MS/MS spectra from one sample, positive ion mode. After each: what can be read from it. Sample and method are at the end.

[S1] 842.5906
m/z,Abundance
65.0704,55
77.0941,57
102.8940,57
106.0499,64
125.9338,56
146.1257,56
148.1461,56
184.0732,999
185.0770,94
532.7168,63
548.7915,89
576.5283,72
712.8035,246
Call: Ion C46H85NO10P+, likely [M+H]+ of C46H84NO10P; structure open. (p = 0.74). RT = 1236 s.
Peak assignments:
106.0499 C3H8NO3+
184.0732 C5H15NO4P+

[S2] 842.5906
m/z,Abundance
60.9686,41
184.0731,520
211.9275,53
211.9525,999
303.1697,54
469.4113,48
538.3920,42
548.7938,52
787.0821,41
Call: Best ion formula, uncertain: C46H85NO10P+. Much of the strong signal is not assigned to this ion. RT = 1239 s

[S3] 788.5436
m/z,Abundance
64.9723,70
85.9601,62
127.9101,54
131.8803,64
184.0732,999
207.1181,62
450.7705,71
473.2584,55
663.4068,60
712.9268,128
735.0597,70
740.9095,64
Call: Best ion formula, uncertain: C42H79NO10P+. (p = 0.71). RT = 1242 s.
Peak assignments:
184.0732 C5H15NO4P+

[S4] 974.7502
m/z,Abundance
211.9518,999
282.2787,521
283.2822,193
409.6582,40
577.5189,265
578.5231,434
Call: Best ion formula, uncertain: C54H104NO13+. RT = 1244 s

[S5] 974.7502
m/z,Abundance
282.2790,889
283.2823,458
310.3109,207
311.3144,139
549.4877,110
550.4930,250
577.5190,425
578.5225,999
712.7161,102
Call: Best ion formula, uncertain: C54H104NO13+. A better scan would help confirm this. RT = 1247 s

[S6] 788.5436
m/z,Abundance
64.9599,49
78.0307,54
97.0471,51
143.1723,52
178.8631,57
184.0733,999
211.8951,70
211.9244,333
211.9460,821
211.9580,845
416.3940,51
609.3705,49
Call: Best ion formula, uncertain: C42H79NO10P+. A better scan would help confirm this. RT = 1248 s

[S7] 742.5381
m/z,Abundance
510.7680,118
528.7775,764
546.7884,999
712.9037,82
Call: Best ion formula, uncertain: C41H77NO8P+. The call may need more than this one scan. Much of the strong signal is not assigned to this ion. RT = 1250 s

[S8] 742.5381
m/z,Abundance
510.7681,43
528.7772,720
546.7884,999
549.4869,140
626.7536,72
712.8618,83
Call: Best ion formula, uncertain: C41H77NO8P+. The call may need more than this one scan. Much of the strong signal is not assigned to this ion. RT = 1253 s

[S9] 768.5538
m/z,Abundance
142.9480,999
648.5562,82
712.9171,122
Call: Best ion formula, uncertain: C43H79NO8P+. Much of the strong signal is not assigned to this ion. RT = 1263 s

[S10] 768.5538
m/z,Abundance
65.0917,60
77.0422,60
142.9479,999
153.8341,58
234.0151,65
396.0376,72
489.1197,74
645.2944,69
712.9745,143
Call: Best ion formula, uncertain: C43H79NO8P+. Much of the strong signal is not assigned to this ion. RT = 1269 s

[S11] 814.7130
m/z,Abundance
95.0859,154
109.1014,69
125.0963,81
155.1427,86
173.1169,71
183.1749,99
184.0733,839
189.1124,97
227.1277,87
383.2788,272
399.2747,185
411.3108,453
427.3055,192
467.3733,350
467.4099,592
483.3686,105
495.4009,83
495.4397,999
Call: Small ions: 173.1169 C9H17O3+, 155.1427 C10H19O+, 125.0963 C8H13O+, 109.1014 C8H13+, 95.0859 C7H11+. RT = 1280 s

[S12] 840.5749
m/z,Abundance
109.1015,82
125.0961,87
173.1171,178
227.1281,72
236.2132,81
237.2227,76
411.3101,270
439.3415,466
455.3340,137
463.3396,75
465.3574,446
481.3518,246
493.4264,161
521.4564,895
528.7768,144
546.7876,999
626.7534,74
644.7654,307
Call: Best ion formula, uncertain: C46H83NO10P+. The call may need more than this one scan. (p = 0.67). RT = 1282 s.
Peak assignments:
109.1015 C8H13+
125.0961 C8H13O+
173.1171 C9H17O3+
227.1281 C12H19O4+
411.3101 C24H43O5+
439.3415 C26H47O5+
465.3574 C28H49O5+
481.3518 C28H49O6+
493.4264 C31H57O4+
521.4564 C33H61O4+

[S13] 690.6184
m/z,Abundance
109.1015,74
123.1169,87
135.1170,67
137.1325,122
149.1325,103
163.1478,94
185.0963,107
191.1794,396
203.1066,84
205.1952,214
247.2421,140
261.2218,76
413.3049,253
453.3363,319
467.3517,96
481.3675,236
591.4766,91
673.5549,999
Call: Reads as inorganic or metal-containing ion. A better scan would help confirm this. (p = 0.78). RT = 1292 s

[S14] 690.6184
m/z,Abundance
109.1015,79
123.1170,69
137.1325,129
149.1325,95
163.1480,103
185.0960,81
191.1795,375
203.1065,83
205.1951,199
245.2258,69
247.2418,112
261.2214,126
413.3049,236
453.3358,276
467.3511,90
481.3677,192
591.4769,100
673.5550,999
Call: Best ion formula, uncertain: C47H80NO2+. A better scan would help confirm this. RT = 1295 s

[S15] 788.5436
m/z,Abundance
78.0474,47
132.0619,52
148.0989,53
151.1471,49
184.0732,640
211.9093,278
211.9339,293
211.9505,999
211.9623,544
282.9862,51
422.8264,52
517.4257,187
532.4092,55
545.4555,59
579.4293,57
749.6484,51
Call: Ion formula C42H79NO10P+; adduct and structure open. A better scan would help confirm this. Much of the strong signal is not assigned to this ion. RT = 1296 s

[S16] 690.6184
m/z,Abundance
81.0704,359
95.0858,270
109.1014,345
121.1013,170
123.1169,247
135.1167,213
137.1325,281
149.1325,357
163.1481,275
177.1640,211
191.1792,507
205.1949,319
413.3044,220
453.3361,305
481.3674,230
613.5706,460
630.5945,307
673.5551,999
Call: Ion C47H80NO2+, likely [M+NH4]+ of C47H76O2; structure open. (p = 0.83). RT = 1301 s.
Peak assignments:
81.0704 C6H9+
95.0858 C7H11+
109.1014 C8H13+
121.1013 C9H13+
123.1169 C9H15+
135.1167 C10H15+
137.1325 C10H17+
149.1325 C11H17+
163.1481 C12H19+
177.1640 C13H21+
191.1792 C14H23+
205.1949 C15H25+
613.5706 C45H73+

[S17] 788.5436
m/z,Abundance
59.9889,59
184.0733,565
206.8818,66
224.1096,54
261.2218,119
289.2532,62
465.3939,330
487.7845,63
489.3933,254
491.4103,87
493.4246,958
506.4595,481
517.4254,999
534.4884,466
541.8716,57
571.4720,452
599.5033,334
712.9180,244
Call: Best ion formula, uncertain: C42H79NO10P+. Class: Glycerophospholipids. (p = 0.70). RT = 1302 s.
Peak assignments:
184.0733 C5H15NO4P+
261.2218 C18H29O+
289.2532 C20H33O+
465.3939 C29H53O4+
489.3933 C31H53O4+
491.4103 C31H55O4+
493.4246 C31H57O4+
517.4254 C33H57O4+
534.4884 C34H64NO3+
571.4720 C37H63O4+
599.5033 C39H67O4+

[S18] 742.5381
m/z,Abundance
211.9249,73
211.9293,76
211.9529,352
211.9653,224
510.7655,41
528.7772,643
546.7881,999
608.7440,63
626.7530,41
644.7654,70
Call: Best ion formula, uncertain: C41H77NO8P+. The call may need more than this one scan. Much of the strong signal is not assigned to this ion. RT = 1304 s

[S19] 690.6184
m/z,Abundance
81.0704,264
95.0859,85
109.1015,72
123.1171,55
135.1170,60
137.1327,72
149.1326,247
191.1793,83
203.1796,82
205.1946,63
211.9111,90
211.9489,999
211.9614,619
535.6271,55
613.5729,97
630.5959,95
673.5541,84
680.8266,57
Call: Best ion formula, uncertain: C47H80NO2+. A better scan would help confirm this. Much of the strong signal is not assigned to this ion. RT = 1307 s

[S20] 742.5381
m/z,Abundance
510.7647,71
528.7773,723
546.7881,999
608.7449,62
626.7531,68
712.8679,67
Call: Best ion formula, uncertain: C41H77NO8P+. The call may need more than this one scan. Much of the strong signal is not assigned to this ion. RT = 1310 s

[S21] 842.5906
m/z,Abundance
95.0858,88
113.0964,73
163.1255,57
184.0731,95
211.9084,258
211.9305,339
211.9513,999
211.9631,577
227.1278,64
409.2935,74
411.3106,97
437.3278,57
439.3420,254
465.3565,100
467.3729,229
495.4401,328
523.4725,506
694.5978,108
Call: Small ions: 113.0964 C7H13O+, 95.0858 C7H11+. RT = 1311 s

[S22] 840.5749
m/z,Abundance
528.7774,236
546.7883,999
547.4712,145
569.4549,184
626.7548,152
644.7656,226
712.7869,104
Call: Best ion formula, uncertain: C46H83NO10P+. A better scan would help confirm this. Much of the strong signal is not assigned to this ion. RT = 1315 s

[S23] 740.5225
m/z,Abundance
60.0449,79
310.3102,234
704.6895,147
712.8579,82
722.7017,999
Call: Best ion formula, uncertain: C41H75NO8P+. Much of the strong signal is not assigned to this ion. RT = 1317 s

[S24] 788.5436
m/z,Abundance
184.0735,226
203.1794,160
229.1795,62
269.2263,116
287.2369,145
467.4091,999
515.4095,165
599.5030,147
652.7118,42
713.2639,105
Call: Best ion formula, uncertain: C42H79NO10P+. (p = 0.62). RT = 1317 s.
Peak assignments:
184.0735 C5H15NO4P+
203.1794 C15H23+
229.1795 C13H25O3+
269.2263 C20H29+
287.2369 C20H31O+
467.4091 C29H55O4+
515.4095 C33H55O4+
599.5030 C39H67O4+

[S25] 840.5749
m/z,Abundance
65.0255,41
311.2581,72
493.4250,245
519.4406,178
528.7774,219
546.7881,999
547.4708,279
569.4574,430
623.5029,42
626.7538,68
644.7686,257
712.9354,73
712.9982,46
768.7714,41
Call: Best ion formula, uncertain: C46H83NO10P+. A better scan would help confirm this. Much of the strong signal is not assigned to this ion. RT = 1318 s

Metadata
Organism: Saccharomyces cerevisiae
Mass spectrometer: Q Exactive
This injection: material: yeast lipid extract spiked with target lipid standards; method: LC-MS PRM, Q Exactive HF, C18 reverse phase
Data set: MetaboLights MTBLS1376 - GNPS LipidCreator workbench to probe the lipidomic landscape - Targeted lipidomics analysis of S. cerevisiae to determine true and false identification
